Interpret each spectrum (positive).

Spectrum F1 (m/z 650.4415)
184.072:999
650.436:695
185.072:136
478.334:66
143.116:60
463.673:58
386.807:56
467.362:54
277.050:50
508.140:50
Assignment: Tentatively the lipid PC 25:1;O (C33H64NO9P, [M+H]+). A better scan would help confirm this. Retention time: 355 s.
Peak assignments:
- m/z 650.436 C33H65NO9P+ precursor
- m/z 467.362 C28H52O3P+ (loss of C5H13NO6)
- m/z 184.072 C5H15NO4P+

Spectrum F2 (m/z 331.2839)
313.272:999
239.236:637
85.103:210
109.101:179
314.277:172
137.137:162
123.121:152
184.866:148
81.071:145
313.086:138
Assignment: Likely formula C19H38O4 ([M+H]+, ion C19H39O4+). Retention time: 405 s.
Peak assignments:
- m/z 313.272 C19H37O3+ (loss of H2O)
- m/z 239.236 C16H31O+ (loss of C3H8O3)
- m/z 109.101 C8H13+

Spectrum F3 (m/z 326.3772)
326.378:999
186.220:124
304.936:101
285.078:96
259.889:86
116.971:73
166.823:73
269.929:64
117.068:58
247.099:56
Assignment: Best ion formula, uncertain: C22H48N+. Retention time: 346 s.

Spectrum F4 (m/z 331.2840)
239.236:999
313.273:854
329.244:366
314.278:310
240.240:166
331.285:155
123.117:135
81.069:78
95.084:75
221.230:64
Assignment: Likely formula C19H38O4 ([M+H]+, ion C19H39O4+). A better scan would help confirm this. Retention time: 408 s.
Peak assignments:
- m/z 331.285 C19H39O4+ precursor
- m/z 313.273 C19H37O3+ (loss of H2O)
- m/z 239.236 C16H31O+ (loss of C3H8O3)
- m/z 95.084 C7H11+
- m/z 81.069 C6H9+

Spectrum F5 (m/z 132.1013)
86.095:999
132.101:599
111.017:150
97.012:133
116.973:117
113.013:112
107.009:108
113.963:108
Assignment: Tentatively Leucine, CC(C)CC(N)C(=O)O or a related isomer (C6H13NO2, [M+H]+). Class: Carboxylic acids and derivatives. A better scan would help confirm this. Retention time: 365 s.
Peak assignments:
- m/z 132.101 C6H14NO2+ precursor
- m/z 86.095 C5H12N+ (loss of CH2O2)
Structure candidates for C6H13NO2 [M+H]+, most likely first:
- Leucine, CC(C)CC(N)C(=O)O: 56%
- Isoleucine, CCC(C)C(N)C(=O)O: 6%
- none of these: 38%

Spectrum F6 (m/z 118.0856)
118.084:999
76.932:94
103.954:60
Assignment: Best ion formula, uncertain: C5H12NO2+. A better scan would help confirm this. Retention time: 459 s.

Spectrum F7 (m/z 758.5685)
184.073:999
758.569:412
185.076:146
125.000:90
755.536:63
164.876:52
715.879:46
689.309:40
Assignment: Likely formula C42H80NO8P ([M+H]+, ion C42H81NO8P+). Class: Glycerophospholipids. Retention time: 346 s.
Peak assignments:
- m/z 758.569 C42H81NO8P+ precursor
- m/z 184.073 C5H15NO4P+

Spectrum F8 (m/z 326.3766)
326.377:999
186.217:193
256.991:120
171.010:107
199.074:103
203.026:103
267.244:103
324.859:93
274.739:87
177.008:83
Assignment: Best ion formula, uncertain: C22H48N+. A better scan would help confirm this. Retention time: 349 s.

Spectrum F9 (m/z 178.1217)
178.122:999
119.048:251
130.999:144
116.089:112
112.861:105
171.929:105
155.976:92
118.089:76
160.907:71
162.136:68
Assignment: Composition C11H16NO+; not identified further. A better scan would help confirm this. Retention time: 388 s.

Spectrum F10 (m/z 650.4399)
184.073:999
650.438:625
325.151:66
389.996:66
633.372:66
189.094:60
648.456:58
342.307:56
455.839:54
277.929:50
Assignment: Likely the lipid PC 25:1;O (C33H64NO9P, [M+H]+). Retention time: 356 s.
Peak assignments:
- m/z 650.438 C33H65NO9P+ precursor
- m/z 184.073 C5H15NO4P+

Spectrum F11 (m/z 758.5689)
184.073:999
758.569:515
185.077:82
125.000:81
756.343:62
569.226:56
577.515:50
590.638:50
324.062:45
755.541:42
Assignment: Likely formula C42H80NO8P ([M+H]+, ion C42H81NO8P+). Class: Glycerophospholipids. Retention time: 333 s.
Peak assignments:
- m/z 758.569 C42H81NO8P+ precursor
- m/z 577.515 C37H69O4+ (loss of C5H12NO4P)
- m/z 184.073 C5H15NO4P+
- m/z 125.000 C2H6O4P+

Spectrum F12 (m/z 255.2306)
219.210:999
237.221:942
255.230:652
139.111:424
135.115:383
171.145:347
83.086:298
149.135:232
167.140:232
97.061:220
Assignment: Composition C16H31O2+; not identified further. A better scan would help confirm this. Retention time: 400 s.

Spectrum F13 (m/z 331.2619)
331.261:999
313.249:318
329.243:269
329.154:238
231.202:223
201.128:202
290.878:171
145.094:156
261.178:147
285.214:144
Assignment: Composition C22H35O2+; not identified further. Some main peaks are unassigned, so the spectrum may be mixed. Retention time: 453 s.

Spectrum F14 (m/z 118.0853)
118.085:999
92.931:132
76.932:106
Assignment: Best ion formula, uncertain: C5H12NO2+. A better scan would help confirm this. Retention time: 457 s.

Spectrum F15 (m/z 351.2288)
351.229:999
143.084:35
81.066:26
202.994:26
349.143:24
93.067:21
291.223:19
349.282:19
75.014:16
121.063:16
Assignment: Composition C22H32NaO2+; not identified further. Another ion of the same compound would help confirm this. Retention time: 411 s.

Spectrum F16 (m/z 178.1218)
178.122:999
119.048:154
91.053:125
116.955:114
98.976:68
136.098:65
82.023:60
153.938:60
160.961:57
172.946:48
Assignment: Composition C11H16NO+; not identified further. Retention time: 427 s.

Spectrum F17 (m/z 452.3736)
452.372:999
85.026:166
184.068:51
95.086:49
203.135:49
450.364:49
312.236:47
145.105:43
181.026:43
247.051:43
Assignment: Best ion formula, uncertain: C27H50NO4+. Retention time: 324 s.

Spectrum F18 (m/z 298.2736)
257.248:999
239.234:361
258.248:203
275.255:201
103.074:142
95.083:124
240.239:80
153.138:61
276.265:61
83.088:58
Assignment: Best ion formula, uncertain: C18H36NO2+. Another ion of the same compound would help confirm this. Retention time: 461 s.

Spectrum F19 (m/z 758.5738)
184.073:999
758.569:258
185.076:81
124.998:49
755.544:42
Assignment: Tentatively the lipid PC 34:2 (C42H80NO8P, [M+H]+). Retention time: 376 s.
Peak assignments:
- m/z 758.569 C42H81NO8P+ precursor
- m/z 184.073 C5H15NO4P+
- m/z 124.998 C2H6O4P+

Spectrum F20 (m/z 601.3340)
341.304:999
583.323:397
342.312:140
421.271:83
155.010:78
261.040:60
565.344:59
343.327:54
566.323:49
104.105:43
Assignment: Likely the lipid LPI 18:0 (C27H53O12P, [M+H]+). Retention time: 322 s.
Peak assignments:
- m/z 583.323 C27H52O11P+ (loss of H2O)
- m/z 421.271 C21H42O6P+ (loss of C6H12O6)
- m/z 341.304 C21H41O3+
- m/z 155.010 C3H8O5P+

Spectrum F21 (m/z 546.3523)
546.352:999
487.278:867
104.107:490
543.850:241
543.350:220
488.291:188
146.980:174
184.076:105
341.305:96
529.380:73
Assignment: Tentatively the lipid LPC 18:0 (C26H54NO7P, [M+Na]+). Retention time: 320 s.
Peak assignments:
- m/z 546.352 C26H54NNaO7P+ precursor
- m/z 487.278 C23H45NaO7P+ (loss of C3H9N)
- m/z 341.305 C21H41O3+
- m/z 146.980 C2H5NaO4P+
- m/z 104.107 C5H14NO+

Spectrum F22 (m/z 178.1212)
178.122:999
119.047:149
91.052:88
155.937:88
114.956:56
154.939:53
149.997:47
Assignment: Best ion formula, uncertain: C11H16NO+. A better scan would help confirm this. Retention time: 353 s.

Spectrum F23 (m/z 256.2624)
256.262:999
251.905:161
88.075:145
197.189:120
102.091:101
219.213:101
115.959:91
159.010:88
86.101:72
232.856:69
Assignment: Likely formula C16H33NO ([M+H]+, ion C16H34NO+). Retention time: 388 s.

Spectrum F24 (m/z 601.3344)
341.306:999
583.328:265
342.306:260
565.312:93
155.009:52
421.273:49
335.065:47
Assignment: Composition C27H54O12P+; not identified further. A better scan would help confirm this. Retention time: 325 s.

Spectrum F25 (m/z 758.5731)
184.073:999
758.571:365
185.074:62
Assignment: [M+H]+ of PC 34:2, C42H80NO8P. A better scan would help confirm this. Retention time: 344 s.
Peak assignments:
- m/z 758.571 C42H81NO8P+ precursor
- m/z 184.073 C5H15NO4P+

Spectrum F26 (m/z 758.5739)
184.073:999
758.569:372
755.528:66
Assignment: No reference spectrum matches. Tentative formulas, best first: C42H80NO10+ 0.13. Retention time: 336 s.

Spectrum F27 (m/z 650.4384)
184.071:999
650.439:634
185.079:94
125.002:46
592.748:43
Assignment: Tentatively the lipid PC 25:1;O (C33H64NO9P, [M+H]+). A better scan would help confirm this. Retention time: 361 s.
Peak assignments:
- m/z 650.439 C33H65NO9P+ precursor
- m/z 185.079 C9H13O4+
- m/z 184.071 C5H15NO4P+

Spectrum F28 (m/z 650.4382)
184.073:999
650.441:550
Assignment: Likely the lipid PC 25:1;O (C33H64NO9P, [M+H]+). Retention time: 362 s.
Peak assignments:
- m/z 650.441 C33H65NO9P+ precursor
- m/z 184.073 C5H15NO4P+

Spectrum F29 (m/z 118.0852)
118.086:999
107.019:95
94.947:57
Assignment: Best ion formula, uncertain: C5H12NO2+. A better scan would help confirm this. Retention time: 359 s.

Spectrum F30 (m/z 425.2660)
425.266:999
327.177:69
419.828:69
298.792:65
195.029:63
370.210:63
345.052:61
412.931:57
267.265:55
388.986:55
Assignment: Best ion formula, uncertain: C25H38NaO4+. Another ion of the same compound would help confirm this. Retention time: 366 s.

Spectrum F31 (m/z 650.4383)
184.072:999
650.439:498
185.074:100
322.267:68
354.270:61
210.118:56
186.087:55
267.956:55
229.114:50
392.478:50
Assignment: Likely the lipid PC 25:1;O (C33H64NO9P, [M+H]+). Retention time: 352 s.
Peak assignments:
- m/z 650.439 C33H65NO9P+ precursor
- m/z 186.087 C5H17NO4P+
- m/z 184.072 C5H15NO4P+

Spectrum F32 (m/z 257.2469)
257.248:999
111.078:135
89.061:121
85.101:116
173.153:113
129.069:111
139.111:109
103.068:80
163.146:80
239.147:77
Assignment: Best ion formula, uncertain: C16H33O2+. Possibly formed in the source. Retention time: 460 s.

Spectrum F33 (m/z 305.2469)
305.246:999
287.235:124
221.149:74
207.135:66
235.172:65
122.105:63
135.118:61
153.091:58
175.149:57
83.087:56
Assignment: Composition C20H33O2+; not identified further. Retention time: 418 s.

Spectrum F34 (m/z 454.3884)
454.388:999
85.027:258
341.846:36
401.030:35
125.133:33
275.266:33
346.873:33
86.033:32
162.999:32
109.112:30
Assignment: Best ion formula, uncertain: C27H52NO4+. Retention time: 369 s.

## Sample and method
Sample origin: Mus musculus
Mass spectrometer: Bruker impact HD (Q-TOF)
This injection: time: embryonic day 15.5
Data set: Maternal and fetal metabolites during MIA (mosue) E15.5
